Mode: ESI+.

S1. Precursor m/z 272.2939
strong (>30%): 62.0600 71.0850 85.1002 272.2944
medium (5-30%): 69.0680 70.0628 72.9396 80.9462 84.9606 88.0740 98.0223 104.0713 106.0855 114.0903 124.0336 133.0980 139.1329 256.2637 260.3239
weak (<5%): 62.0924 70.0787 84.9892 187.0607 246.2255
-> Ion formula probably C17H38NO+. Confidence 0.55. Retention 18.1 min.
Fragment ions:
- 272.2944 C17H38NO+ precursor
- 256.2637 C16H34NO+ (CH4 lost)
- 85.1002 C6H13+
- 71.0850 C5H11+
- 62.0600 C2H8NO+

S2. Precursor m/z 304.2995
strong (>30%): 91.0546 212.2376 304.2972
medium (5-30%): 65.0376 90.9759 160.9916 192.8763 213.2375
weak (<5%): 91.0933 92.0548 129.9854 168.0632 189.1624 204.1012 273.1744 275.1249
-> Tentative formulas, best first: C21H38N+ (44% of fragment height). If C21H38N+: assigned ions: 212.2376 C14H30N+, 91.0546 C7H7+, 65.0376 C5H5+. Retention 18.1 min.

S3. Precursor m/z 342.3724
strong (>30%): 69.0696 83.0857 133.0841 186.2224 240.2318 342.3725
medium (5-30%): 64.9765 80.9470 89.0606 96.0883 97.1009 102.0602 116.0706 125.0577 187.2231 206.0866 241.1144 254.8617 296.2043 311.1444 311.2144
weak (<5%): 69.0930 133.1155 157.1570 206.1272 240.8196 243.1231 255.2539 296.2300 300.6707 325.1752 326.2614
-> Ion formula probably C22H48NO+. This scan alone may not settle the call. Some main peaks are unassigned, so the spectrum may be mixed. Retention 18.1 min.

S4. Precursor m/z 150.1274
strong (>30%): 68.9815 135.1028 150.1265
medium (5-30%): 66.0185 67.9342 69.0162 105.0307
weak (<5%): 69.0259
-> Ion formula probably C10H16N+. This scan alone may not settle the call. Some main peaks are unassigned, so the spectrum may be mixed. Retention 18.1 min.

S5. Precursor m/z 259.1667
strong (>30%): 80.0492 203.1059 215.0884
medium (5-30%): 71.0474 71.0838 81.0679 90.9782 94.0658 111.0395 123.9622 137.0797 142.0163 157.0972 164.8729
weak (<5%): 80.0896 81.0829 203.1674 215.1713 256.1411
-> Fragments with one fitting formula: 94.0658 C6H8N+, 80.0492 C5H6N+. Retention 17.9 min.

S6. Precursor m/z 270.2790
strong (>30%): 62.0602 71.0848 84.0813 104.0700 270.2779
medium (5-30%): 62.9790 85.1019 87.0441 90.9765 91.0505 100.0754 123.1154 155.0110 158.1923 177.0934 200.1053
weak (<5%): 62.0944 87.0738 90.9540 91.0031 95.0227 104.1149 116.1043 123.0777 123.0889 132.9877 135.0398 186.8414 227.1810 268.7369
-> C17H36NO+; most likely C17H35NO as [M+H]+. No structure assigned. Confidence 0.72. Retention 18.0 min.
Fragment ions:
- 270.2779 C17H36NO+ precursor
- 100.0754 C5H10NO+
- 85.1019 C6H13+
- 84.0813 C5H10N+
- 71.0848 C5H11+
- 62.0602 C2H8NO+
Ranked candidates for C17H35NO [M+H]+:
- Capsi-amide, CC(=O)NCCCCCCCCCCCCC(C)C 0.36
- N-[2-(cyclopropylmethoxy)ethyl]undecan-6-amine, CCCCCC(CCCCC)NCCOCC1CC1 0.03
- something else 0.61

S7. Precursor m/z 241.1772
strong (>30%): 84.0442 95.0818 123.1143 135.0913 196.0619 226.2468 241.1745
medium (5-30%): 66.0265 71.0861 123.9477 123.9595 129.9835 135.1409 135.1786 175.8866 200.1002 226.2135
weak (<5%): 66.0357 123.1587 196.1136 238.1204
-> Fragments with one fitting formula: 71.0861 C5H11+. Retention 18.2 min.

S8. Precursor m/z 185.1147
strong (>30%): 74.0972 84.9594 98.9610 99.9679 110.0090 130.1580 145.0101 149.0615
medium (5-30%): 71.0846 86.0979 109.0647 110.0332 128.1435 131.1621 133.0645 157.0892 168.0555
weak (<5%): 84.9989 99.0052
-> Fragments with one fitting formula: 71.0846 C5H11+. Retention 18.0 min.

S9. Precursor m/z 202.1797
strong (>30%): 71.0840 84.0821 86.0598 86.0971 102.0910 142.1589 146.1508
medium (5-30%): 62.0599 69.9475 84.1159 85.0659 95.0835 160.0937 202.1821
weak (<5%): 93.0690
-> Ion formula C11H24NO2+; adduct and structure open. Confidence 0.93. Retention 18.1 min.
Fragment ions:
- 202.1821 C11H24NO2+ precursor
- 142.1589 C9H20N+ (C2H4O2 lost)
- 102.0910 C5H12NO+
- 86.0971 C5H12N+
- 86.0598 C4H8NO+
- 62.0599 C2H8NO+

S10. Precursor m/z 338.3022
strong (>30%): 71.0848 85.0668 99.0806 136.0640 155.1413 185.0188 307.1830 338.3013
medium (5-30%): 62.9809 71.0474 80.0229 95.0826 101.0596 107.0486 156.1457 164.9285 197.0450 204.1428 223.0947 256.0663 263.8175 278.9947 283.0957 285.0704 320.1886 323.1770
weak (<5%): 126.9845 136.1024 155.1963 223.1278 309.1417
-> Ion formula probably C19H41NNaO2+. This ion alone may not settle the call. Some main peaks are unassigned, so the spectrum may be mixed. Retention 17.9 min.

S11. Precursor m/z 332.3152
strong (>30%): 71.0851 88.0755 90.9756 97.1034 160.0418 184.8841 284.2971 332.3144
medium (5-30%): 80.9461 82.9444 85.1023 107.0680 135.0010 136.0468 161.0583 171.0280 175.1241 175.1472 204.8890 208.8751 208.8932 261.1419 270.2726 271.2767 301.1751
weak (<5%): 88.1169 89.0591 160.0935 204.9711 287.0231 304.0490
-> Ion formula probably C19H42NO3+. Some main peaks are unassigned, so the spectrum may be mixed. Retention 18.2 min.

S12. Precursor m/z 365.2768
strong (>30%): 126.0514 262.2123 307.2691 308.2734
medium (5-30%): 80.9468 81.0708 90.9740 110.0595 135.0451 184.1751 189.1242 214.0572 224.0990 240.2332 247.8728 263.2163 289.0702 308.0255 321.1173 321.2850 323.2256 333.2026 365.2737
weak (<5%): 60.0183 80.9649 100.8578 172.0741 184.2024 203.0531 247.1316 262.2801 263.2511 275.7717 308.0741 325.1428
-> Tentatively Lauramidopropyl betaine, CCCCCCCCCCCC(=O)NCCC[N+](C)(C)CC(=O)[O-] or a related isomer (C19H38N2O3, [M+Na]+). Retention 18.0 min.

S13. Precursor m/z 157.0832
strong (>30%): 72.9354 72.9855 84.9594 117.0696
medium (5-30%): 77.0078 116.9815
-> Likely inorganic or metal-containing ion. Confidence 0.80. Retention 18.1 min.

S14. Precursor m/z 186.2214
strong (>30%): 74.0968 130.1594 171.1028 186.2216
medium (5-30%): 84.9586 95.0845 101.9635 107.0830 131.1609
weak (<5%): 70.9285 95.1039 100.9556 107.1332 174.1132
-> Ion formula C12H28N+; adduct and structure open. Retention 18.0 min.

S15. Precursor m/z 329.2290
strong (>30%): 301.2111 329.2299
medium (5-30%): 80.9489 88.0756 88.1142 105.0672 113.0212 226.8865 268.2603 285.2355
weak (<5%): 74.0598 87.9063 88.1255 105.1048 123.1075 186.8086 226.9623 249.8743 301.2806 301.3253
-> Fragments with one fitting formula: 88.0756 C4H10NO+, 74.0598 C3H8NO+. Retention 18.1 min.

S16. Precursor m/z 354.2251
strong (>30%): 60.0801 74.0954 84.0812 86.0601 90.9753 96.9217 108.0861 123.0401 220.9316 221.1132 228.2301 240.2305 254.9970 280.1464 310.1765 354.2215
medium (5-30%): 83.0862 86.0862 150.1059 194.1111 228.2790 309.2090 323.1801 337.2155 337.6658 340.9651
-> Fragments with one fitting formula: 86.0601 C4H8NO+, 84.0812 C5H10N+, 83.0862 C6H11+, 74.0954 C4H12N+, 60.0801 C3H10N+. Possible markers: 84.0812 (lysine or pipecolate immonium). Retention 17.9 min.

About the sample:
Sample origin: Homo sapiens
Acquired on: 6540 Q-TOF LC/MS
Sample metadata: treatment: IL-12/IL-18 plus anti-CD3/CD28; time: 16 h; material: MAIT cells (CD161+ TCR Va7.2+), intracellular extract
Dataset: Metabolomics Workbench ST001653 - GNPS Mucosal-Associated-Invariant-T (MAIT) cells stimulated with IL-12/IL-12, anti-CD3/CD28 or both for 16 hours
